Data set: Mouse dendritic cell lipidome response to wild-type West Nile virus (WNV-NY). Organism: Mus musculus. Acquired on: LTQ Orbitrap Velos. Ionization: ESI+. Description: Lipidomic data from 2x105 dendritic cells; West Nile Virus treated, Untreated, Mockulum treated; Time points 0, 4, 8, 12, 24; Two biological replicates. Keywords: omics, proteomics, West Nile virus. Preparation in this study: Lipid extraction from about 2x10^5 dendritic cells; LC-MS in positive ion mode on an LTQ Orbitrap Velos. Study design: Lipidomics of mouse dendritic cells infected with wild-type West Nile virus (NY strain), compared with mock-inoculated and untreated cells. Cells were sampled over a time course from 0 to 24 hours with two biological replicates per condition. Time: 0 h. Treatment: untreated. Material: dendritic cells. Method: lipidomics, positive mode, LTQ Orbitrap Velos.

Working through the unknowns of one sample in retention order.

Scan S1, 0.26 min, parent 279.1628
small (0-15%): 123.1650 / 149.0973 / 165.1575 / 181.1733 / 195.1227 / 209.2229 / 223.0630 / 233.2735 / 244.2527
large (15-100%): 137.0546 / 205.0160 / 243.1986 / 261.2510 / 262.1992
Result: Tentative composition C16H23O4+. This scan alone may not settle the call. Much of the strong signal is not assigned to this ion.

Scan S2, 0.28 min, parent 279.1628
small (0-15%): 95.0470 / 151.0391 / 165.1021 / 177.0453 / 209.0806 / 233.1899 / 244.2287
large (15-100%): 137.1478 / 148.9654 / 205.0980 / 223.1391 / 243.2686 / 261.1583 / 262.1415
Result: Tentative composition C16H23O4+. This scan alone may not settle the call. Much of the strong signal is not assigned to this ion.

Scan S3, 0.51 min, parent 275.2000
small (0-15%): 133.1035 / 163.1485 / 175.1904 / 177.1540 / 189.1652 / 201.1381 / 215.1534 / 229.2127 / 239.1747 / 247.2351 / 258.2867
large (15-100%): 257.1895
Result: Losses from the precursor: H2O to 257.1895. C18H27O2+; most likely C18H26O2 as [M+H]+. No structure assigned.

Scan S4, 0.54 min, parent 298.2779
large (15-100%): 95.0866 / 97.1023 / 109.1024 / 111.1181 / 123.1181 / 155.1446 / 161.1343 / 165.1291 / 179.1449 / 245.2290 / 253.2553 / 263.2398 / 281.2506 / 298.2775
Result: Losses from the precursor: NH3 to 281.2506, H2O + NH3 to 263.2398, CH3NO to 253.2553. Assigned ions: 263.2398 C18H31O+, 253.2553 C17H33O+, 245.2290 C18H29+, 97.1023 C7H13+. Tentative composition C18H36NO2+. (p = 0.79)

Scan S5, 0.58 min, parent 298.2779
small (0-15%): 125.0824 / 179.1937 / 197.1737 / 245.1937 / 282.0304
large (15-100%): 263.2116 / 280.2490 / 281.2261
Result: Tentative composition C18H36NO2+. This scan alone may not settle the call. Much of the strong signal is not assigned to this ion.

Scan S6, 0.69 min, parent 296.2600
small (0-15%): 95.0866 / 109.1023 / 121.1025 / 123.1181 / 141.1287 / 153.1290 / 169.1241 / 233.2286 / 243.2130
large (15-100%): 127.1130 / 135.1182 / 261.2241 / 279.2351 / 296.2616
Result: Losses from the precursor: NH3 to 279.2351, H2O + NH3 to 261.2241. Main product ions: 279.2351 C18H31O2+, 261.2241 C18H29O+, 135.1182 C10H15+, 127.1130 C8H15O+. Tentative composition C18H34NO2+. (p = 0.81)

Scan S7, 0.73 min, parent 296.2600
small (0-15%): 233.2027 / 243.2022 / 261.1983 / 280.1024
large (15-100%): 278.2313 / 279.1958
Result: Tentative composition C18H34NO2+. Much of the strong signal is not assigned to this ion.

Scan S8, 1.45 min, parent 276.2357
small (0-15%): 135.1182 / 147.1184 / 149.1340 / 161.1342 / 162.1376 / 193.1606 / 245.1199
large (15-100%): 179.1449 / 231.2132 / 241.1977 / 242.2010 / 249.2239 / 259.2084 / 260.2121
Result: Losses from the precursor: NH3 to 259.2084, HCN to 249.2239, H2O + NH3 to 241.1977, CH3NO to 231.2132. The ion is C18H30NO+. This scan alone may not settle the call. (p = 0.91)

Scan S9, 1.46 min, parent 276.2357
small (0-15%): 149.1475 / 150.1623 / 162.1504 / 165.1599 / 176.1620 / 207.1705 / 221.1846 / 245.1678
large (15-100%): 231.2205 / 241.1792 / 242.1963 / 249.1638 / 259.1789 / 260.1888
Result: Tentative composition C18H30NO+. This scan alone may not settle the call. Much of the strong signal is not assigned to this ion.

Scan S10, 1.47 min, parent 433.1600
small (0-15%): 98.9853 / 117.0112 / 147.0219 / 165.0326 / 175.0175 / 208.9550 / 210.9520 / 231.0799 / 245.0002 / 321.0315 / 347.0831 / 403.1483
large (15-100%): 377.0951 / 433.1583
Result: Assigned ions: 377.0951 C15H23O7P2+, 321.0315 C11H15O7P2+, 147.0219 C5H8O3P+, 98.9853 H4O4P+. Tentative composition C19H31O7P2+. (p = 0.54).
Structure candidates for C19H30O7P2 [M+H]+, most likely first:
CC(C)(C)c1ccc(OP2(=O)OCC3(COP(=O)(O)C3)CO2)c(C(C)(C)C)c1 (in silico), p=16%
something else, p=84%

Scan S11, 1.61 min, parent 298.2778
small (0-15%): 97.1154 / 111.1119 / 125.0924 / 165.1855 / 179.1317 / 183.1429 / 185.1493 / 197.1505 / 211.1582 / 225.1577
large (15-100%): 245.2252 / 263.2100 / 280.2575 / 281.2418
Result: The ion is C18H36NO2+. This scan alone may not settle the call. Much of the strong signal is not assigned to this ion.

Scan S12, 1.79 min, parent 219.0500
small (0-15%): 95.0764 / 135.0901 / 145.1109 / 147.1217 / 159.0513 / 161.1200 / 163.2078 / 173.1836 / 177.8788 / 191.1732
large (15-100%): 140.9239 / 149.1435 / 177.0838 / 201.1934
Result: The ion is C12H11O2S+. This scan alone may not settle the call. Much of the strong signal is not assigned to this ion.

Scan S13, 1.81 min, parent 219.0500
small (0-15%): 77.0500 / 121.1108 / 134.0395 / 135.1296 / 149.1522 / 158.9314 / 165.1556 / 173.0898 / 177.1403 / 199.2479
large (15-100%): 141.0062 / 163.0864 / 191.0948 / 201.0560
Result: The ion is C12H11O2S+. This scan alone may not settle the call. Much of the strong signal is not assigned to this ion.

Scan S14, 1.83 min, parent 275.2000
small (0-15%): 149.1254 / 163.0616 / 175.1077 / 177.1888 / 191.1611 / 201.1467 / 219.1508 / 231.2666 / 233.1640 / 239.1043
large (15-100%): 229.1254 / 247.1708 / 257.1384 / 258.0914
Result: Losses from the precursor: C2H4 to 247.1708. The ion is C18H27O2+. May be an in-source fragment. Much of the strong signal is not assigned to this ion.

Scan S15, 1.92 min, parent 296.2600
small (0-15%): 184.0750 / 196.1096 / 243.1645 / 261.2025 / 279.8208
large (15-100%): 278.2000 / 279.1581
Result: Tentative composition C18H34NO2+. This scan alone may not settle the call. Much of the strong signal is not assigned to this ion.

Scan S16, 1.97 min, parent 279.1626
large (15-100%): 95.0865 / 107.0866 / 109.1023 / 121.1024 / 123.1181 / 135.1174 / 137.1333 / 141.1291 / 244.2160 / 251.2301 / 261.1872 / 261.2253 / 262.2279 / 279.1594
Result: Tentative composition C16H23O4+. This scan alone may not settle the call. (p = 0.75)

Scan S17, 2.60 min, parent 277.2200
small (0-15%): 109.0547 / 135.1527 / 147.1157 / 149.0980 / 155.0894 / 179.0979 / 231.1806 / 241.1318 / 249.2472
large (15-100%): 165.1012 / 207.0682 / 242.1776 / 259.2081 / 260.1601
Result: Losses from the precursor: C2H6O to 231.1806. The ion is C18H29O2+. This scan alone may not settle the call. Much of the strong signal is not assigned to this ion.

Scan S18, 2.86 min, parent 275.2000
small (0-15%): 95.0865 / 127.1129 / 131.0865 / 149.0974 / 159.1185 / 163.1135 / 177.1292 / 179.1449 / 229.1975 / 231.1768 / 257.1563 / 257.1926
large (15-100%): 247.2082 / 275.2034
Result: Losses from the precursor: H2O to 257.1926, CO to 247.2082. Tentative composition C18H27O2+. (p = 0.80)

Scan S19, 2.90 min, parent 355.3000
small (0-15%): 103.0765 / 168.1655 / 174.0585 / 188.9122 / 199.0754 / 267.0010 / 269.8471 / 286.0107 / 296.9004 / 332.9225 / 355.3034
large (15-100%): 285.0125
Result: Reads as siloxane background ion. (p = 0.95)

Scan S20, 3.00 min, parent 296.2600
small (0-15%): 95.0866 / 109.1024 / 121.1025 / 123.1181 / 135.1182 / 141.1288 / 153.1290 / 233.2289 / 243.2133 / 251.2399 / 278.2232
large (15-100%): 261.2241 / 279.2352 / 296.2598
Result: Losses from the precursor: NH3 to 279.2352, H2O + NH3 to 261.2241. Main product ions: 279.2352 C18H31O2+, 261.2241 C18H29O+, 243.2133 C18H27+. Tentative composition C18H34NO2+. (p = 0.83)

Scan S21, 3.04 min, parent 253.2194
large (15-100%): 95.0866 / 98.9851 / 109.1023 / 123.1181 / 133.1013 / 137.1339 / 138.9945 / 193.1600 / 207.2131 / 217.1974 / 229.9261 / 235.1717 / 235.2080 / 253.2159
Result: Losses from the precursor: H2O to 235.2080, 2 H2O to 217.1974, CH2O2 to 207.2131. Peaks explained: 235.2080 C16H27O+, 95.0866 C7H11+. Tentative composition C16H29O2+. (p = 0.56)

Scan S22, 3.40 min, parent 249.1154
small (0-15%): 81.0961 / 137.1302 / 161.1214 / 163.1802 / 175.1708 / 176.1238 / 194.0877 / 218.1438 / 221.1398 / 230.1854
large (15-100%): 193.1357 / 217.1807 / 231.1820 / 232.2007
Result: Tentative composition C14H17O4+. This scan alone may not settle the call. Much of the strong signal is not assigned to this ion.

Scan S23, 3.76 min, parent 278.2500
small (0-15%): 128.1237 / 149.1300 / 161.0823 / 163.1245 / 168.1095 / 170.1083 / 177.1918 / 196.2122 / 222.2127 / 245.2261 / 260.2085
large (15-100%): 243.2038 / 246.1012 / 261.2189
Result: The ion is C18H32NO+. This scan alone may not settle the call.

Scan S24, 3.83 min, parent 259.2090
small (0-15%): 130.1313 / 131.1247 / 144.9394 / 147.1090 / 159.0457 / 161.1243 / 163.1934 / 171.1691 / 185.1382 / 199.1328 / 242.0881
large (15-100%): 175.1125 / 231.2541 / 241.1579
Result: Tentative composition C18H27O+. This scan alone may not settle the call. Much of the strong signal is not assigned to this ion.

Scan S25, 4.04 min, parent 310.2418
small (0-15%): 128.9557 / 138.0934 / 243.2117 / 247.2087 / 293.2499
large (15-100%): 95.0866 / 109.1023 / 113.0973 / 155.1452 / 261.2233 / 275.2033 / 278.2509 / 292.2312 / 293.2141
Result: Losses from the precursor: NH3 to 293.2141, H2O to 292.2312, H2O + NH3 to 275.2033. Fragment formulas: 293.2141 C18H29O3+, 113.0973 C7H13O+. The ion is C18H32NO3+. (p = 0.99)

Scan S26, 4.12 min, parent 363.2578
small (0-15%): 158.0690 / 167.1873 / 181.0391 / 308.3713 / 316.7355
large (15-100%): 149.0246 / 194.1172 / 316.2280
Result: Tentative composition C22H35O4+. This scan alone may not settle the call. Much of the strong signal is not assigned to this ion.

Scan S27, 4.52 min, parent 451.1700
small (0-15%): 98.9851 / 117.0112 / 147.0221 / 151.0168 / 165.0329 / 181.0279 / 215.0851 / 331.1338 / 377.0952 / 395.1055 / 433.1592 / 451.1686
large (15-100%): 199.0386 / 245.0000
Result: Losses from the precursor: C4H8 to 395.1055. Peaks explained: 395.1055 C15H25O8P2+, 181.0279 C5H10O5P+. Tentative composition C19H33O8P2+. (p = 0.51)

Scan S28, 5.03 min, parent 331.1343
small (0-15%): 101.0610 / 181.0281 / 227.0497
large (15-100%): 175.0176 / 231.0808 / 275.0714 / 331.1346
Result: Losses from the precursor: C4H8 to 275.0714. Assigned ions: 231.0808 C10H16O4P+, 175.0176 C6H8O4P+. Tentative composition C15H24O6P+. (p = 0.50).
Structure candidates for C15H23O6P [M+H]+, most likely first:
CCCCOP(=O)(OCC1(CO)COC1)Oc1ccccc1 (in silico), p=15%
something else, p=85%

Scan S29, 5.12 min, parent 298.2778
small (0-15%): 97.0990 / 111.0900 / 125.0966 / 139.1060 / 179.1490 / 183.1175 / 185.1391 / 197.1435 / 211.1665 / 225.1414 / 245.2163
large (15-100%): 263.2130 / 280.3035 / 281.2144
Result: The ion is C18H36NO2+. Much of the strong signal is not assigned to this ion.
